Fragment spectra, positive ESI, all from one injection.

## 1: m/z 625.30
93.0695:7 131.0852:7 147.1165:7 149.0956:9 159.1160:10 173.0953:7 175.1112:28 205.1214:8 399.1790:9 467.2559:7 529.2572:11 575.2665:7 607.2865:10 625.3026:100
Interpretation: By mass alone: 159.1160 C12H15+, 149.0956 C10H13O+, 147.1165 C11H15+, 131.0852 C10H11+, 93.0695 C7H9+. Eluted at 551 s.

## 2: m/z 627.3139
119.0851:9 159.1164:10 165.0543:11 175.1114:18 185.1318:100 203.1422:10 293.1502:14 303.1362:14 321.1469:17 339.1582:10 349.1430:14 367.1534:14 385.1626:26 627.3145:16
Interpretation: By mass alone: 159.1164 C12H15+, 119.0851 C9H11+. Eluted at 568 s.

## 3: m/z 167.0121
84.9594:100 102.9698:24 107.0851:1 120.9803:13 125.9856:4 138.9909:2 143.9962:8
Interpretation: Likely inorganic or metal-containing ion. (p = 0.80). Eluted at 549 s.

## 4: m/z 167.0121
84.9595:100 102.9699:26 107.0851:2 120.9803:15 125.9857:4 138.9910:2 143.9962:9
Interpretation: Likely inorganic or metal-containing ion. (p = 0.80). Eluted at 543 s.

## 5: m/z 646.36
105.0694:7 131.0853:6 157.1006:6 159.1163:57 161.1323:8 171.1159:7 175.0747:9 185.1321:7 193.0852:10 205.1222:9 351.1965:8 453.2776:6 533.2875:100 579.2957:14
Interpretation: By mass alone: 171.1159 C13H15+, 161.1323 C12H17+, 159.1163 C12H15+, 131.0853 C10H11+, 105.0694 C8H9+. Eluted at 563 s.

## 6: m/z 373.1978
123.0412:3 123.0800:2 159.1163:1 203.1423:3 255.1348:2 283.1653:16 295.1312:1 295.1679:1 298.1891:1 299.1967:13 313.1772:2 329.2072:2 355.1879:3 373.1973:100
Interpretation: By mass alone: 159.1163 C12H15+, 123.0800 C8H11O+. Eluted at 564 s.

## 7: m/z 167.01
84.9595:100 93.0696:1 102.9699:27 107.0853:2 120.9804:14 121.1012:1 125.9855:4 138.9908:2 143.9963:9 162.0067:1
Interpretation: Probably not a sample metabolite as such: calcium adduct ion, CaC3H8N2O2Na+. (p = 0.86). Eluted at 571 s.

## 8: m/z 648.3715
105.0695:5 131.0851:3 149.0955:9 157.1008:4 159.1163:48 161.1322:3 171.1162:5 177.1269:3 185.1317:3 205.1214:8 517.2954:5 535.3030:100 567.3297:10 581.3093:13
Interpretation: By mass alone: 159.1163 C12H15+, 149.0955 C10H13O+. Eluted at 562 s.

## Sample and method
Source given for the study: environmental samples
Acquired on: Q Exactive
Setting: Amazon rain-forest soil
Material: soil dissolved organic matter
Method: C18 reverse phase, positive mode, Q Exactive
Extract: solid phase extraction (PPL), methanol
Dataset: Soil DOM
MassIVE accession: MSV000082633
